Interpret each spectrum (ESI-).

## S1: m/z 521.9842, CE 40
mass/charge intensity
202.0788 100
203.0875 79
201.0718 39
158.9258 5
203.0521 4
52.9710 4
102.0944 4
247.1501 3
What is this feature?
The ion is C10H15N5O14P3-. RT = 5.3 min

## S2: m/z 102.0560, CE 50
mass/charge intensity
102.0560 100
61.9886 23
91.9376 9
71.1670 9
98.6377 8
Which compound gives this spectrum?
The ion is C4H8NO2-. This scan alone may not settle the call. RT = 5.3 min

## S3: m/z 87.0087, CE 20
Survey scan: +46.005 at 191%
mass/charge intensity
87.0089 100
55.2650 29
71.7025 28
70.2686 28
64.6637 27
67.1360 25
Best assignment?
Ion formula probably C3H3O3-. This ion alone may not settle the call. RT = 5.3 min

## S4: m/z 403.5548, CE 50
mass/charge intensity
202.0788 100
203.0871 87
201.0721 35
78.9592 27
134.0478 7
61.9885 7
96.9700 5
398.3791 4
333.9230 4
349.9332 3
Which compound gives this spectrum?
Reads as multiply charged ion. This ion alone may not settle the call. The spectrum may be mixed. RT = 5.3 min

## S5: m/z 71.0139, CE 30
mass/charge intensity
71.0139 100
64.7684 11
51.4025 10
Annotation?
The ion is C3H3O2-. May be an in-source fragment. The spectrum may be mixed. RT = 5.3 min

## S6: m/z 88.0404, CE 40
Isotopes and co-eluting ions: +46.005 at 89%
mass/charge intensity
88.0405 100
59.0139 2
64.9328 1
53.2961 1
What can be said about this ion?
The ion is C3H6NO2-. May be an in-source fragment. RT = 5.3 min

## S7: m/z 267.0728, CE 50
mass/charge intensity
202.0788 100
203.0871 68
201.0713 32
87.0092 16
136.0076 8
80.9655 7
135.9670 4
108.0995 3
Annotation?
Precursor loses C6H12O6 to 87.0092. Low-mass fragments fit 87.0092 C3H3O3-. RT = 5.3 min

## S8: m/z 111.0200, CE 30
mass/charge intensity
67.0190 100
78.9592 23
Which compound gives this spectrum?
The ion is C4H3N2O2-. May be an in-source fragment. The spectrum may be mixed. RT = 5.3 min

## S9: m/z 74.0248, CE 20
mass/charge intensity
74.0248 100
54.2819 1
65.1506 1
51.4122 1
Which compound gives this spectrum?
Ion formula probably C2H4NO2-. May be an in-source fragment. The spectrum may be mixed. RT = 5.3 min

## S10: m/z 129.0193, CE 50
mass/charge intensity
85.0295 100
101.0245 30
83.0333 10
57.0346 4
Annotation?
Ion C5H5O4-, likely [M-H]- of C5H6O4; structure open. The spectrum may be mixed. RT = 5.3 min.
Annotated peaks: 57.0346: C3H5O- (C2O3 lost); 85.0295: C4H5O2- (CO2 lost); 101.0245: C4H5O3- (CO lost)
Ranked candidates for C5H6O4 [M-H]-: CC(O)=CC(=O)C(=O)O: 4%; O=C1CCC(C(=O)O)O1: 4%; 4,5-Dioxopentanoic acid, O=CC(=O)CCC(=O)O: 3%; 2,5-dioxopentanoic acid, O=CCCC(=O)C(=O)O: 3%; not listed: 86%

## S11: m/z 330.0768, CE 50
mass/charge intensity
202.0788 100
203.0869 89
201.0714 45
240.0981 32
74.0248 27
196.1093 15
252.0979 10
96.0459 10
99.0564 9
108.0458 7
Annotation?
Tentative formulas, best first: C20H12NO4- (score 0.82, explains 54%). If right, neutral C20H13NO4, [M-H]-. Low-mass fragments fit 108.0458 C6H6NO-, 96.0459 C5H6NO-, 74.0248 C2H4NO2-. RT = 5.4 min

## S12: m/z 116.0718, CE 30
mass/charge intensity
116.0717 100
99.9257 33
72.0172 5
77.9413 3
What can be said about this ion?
Ion formula probably C5H10NO2-. The spectrum may be mixed. RT = 5.4 min

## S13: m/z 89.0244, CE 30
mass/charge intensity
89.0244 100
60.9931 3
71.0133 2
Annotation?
Ion C3H5O3-, likely [M-H]- of C3H6O3; structure open. This scan alone may not settle the call. RT = 5.4 min.
Annotated peaks: 60.9931: CHO3- (C2H4 lost); 71.0133: C3H3O2- (H2O lost); 89.0244: precursor
Ranked candidates for C3H6O3 [M-H]-: Lactic acid, CC(O)C(=O)O: 30%; Glyceraldehyde, O=CC(O)CO: 21%; not listed: 49%

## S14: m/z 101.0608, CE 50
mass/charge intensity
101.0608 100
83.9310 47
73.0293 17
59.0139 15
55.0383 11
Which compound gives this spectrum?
Ion C5H9O2-, likely [M-H]- of C5H10O2; structure open. The spectrum may be mixed. RT = 5.4 min

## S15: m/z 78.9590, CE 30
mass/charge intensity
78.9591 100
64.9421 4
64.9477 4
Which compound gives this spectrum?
The ion is O3P-. May be an in-source fragment. RT = 5.4 min

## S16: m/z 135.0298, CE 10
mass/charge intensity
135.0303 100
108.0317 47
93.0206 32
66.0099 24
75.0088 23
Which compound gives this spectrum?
The ion is C4H7O5-. The spectrum may be mixed. RT = 5.4 min

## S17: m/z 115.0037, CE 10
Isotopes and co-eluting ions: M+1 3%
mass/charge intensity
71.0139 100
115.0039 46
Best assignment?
The ion is C4H3O4-. This scan alone may not settle the call. RT = 5.4 min.
Annotated peaks: 71.0139: C3H3O2- (CO2 lost); 115.0039: precursor

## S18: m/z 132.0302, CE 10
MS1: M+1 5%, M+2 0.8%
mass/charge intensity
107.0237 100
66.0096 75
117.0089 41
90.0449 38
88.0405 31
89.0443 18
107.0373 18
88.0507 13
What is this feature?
Ion C4H6NO4-, likely [M-H]- of C4H7NO4; structure open. RT = 5.4 min

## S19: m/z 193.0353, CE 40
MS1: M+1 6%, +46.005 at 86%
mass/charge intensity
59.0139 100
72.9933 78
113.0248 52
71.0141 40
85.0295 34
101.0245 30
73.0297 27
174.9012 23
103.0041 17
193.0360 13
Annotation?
Tentatively 2,3,4,5-tetrahydroxy-6-oxohexanoic acid, O=CC(O)C(O)C(O)C(O)C(=O)O or a related isomer (C6H10O7, [M-H]-). Likely class: Organooxygen compounds. RT = 5.4 min.
Annotated peaks: 59.0139: C2H3O2-; 71.0141: C3H3O2-; 72.9933: C2HO3-; 73.0297: C3H5O2-; 85.0295: C4H5O2-; 101.0245: C4H5O3- (C2H4O4 lost); 103.0041: C3H3O4- (C3H6O3 lost); 113.0248: C5H5O3- (CH4O4 lost); 193.0360: precursor
Ranked candidates for C6H10O7 [M-H]-: 2,3,4,5-tetrahydroxy-6-oxohexanoic acid, O=CC(O)C(O)C(O)C(O)C(=O)O: 62%; Glucuronic acid, O=C(O)C1OC(O)C(O)C(O)C1O: 15%; 2,3,4-trihydroxy-3-(hydroxymethyl)-5-oxopentanoic acid, O=CC(O)C(O)(CO)C(O)C(=O)O: 4%; not listed: 19%

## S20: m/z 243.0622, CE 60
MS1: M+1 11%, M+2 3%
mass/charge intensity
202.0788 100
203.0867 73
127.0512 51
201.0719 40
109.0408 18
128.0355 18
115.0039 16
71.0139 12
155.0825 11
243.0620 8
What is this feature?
Low-mass fragments fit 155.0825 C7H11N2O2-, 128.0355 C5H6NO3-, 127.0512 C5H7N2O2-, 115.0039 C4H3O4-, 109.0408 C5H5N2O-, 71.0139 C3H3O2-. RT = 5.4 min

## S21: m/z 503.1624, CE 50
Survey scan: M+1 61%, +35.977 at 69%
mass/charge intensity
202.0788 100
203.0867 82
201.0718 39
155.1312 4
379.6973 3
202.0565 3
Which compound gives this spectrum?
Tentative formulas, best first: C28H24FN2O6- (score 0.13, explains 89%). RT = 5.5 min

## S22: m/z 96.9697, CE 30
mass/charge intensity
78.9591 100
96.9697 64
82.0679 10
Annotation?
Ion formula probably H2O4P-. May be an in-source fragment. RT = 5.5 min.
Annotated peaks: 78.9591: O3P- (H2O lost); 96.9697: precursor

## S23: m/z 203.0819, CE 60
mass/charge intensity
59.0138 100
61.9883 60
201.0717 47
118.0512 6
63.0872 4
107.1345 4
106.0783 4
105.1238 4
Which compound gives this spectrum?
Low-mass fragments fit 59.0138 C2H3O2-. The spectrum may be mixed. RT = 5.5 min

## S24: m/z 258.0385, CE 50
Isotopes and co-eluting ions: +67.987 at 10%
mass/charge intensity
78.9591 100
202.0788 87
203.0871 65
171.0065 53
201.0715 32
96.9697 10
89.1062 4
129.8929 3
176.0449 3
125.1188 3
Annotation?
Ion C6H13NO8P-, likely [M-H]- of C6H14NO8P; structure open. Some main peaks are unassigned, so the spectrum may be mixed. RT = 5.6 min

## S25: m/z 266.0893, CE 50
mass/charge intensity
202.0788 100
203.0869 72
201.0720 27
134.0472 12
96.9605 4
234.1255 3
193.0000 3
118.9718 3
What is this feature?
Ion formula probably C10H12N5O4-. Some main peaks are unassigned, so the spectrum may be mixed. RT = 5.6 min

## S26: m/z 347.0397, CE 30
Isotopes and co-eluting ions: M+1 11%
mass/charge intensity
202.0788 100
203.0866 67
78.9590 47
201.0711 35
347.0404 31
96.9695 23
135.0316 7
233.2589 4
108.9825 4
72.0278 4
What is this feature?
The ion is C10H12N4O8P-. This scan alone may not settle the call. Some main peaks are unassigned, so the spectrum may be mixed. RT = 5.6 min

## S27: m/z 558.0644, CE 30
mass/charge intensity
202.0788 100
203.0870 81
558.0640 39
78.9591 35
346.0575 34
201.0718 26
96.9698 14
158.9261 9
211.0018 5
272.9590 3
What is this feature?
Ion formula probably C15H22N5O14P2-. RT = 5.6 min.
Annotated peaks: 78.9591: O3P-; 96.9698: H2O4P-; 346.0575: C8H18N3O8P2-; 558.0640: precursor
Ranked candidates for C15H23N5O14P2 [M-H]-: Adenosine 5'-diphosphoribose, Nc1ncnc2c1ncn2C1OC(COP(=O)(O)OP(=O)(O)OCC2OC(O)C(O)C2O)C(O)C1O: 29%; 1-(5-phospho-ribosyl)-5'-AMP, N=c1c2ncn(C3OC(COP(=O)(O)O)C(O)C3O)c2ncn1C1OC(COP(=O)(O)O)C(O)C1O: 4%; not listed: 67%

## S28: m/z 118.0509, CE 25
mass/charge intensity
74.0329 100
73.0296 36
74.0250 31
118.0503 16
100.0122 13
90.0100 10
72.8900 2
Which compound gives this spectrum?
Ion C4H8NO3-, likely [M-H]- of C4H9NO3; structure open. RT = 5.6 min

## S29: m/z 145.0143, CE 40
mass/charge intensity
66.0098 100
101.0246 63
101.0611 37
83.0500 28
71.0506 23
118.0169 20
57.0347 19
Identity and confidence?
Ion formula probably C5H5O5-. RT = 5.6 min

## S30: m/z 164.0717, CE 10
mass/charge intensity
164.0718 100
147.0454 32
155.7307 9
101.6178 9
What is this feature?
Ion C9H10NO2-, likely [M-H]- of C9H11NO2; structure open. This scan alone may not settle the call. RT = 5.7 min.
Annotated peaks: 147.0454: C9H7O2- (NH3 lost); 164.0718: precursor
Ranked candidates for C9H11NO2 [M-H]-: Phenylalanine, NC(Cc1ccccc1)C(=O)O: 11%; not listed: 89%

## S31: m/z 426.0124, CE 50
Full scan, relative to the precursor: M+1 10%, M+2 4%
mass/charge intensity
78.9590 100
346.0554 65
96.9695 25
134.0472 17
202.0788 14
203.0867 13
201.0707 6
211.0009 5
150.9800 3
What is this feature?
[M-H]- of C10H14N5O10PS, probably Adenosine 5'-phosphosulfate, Nc1ncnc2c1ncn2C1OC(COP(=O)(O)OS(=O)(=O)O)C(O)C1O. RT = 5.7 min.
Annotated peaks: 78.9590: O3P- metaphosphate; 96.9695: H2O4P- dihydrogen phosphate; 134.0472: C5H4N5- deprotonated adenine; 211.0009: C5H8O7P-; 346.0554: C10H13N5O7P- (piece *OP(=O)(O)OCC1OC(n2cnc3c(N)ncnc32)C(O)C1O)
Ranked candidates for C10H14N5O10PS [M-H]-: Adenosine 5'-phosphosulfate, Nc1ncnc2c1ncn2C1OC(COP(=O)(O)OS(=O)(=O)O)C(O)C1O: 74%; not listed: 26%

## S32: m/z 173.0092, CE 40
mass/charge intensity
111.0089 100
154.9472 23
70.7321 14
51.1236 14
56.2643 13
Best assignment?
Ion C6H5O6-, likely [M-H]- of C6H6O6; structure open. RT = 5.7 min.
Annotated peaks: 111.0089: C5H3O3- (CH2O3 lost)
Ranked candidates for C6H8O7 [M-H-H2O]-: Citric acid, O=C(O)CC(O)(CC(=O)O)C(=O)O: 10%; not listed: 90%

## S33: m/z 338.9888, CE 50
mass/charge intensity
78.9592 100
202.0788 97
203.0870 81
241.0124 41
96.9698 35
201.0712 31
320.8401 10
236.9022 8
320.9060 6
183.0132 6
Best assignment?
Ion formula probably C6H13O12P2-. Some main peaks are unassigned, so the spectrum may be mixed. RT = 5.7 min

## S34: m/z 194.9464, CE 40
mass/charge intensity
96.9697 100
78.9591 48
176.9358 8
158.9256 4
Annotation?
Reads as inorganic or metal-containing ion. RT = 5.7 min

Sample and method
Mass spectrometer: Thermo Orbitrap Exploris 120
Sample: run type: pooled QC; chromatography: HILIC; Atlantis Premier BEH Z-HILIC Column (2.1 × 100 mm, 1.7 μm); material: Tumor cells
Title: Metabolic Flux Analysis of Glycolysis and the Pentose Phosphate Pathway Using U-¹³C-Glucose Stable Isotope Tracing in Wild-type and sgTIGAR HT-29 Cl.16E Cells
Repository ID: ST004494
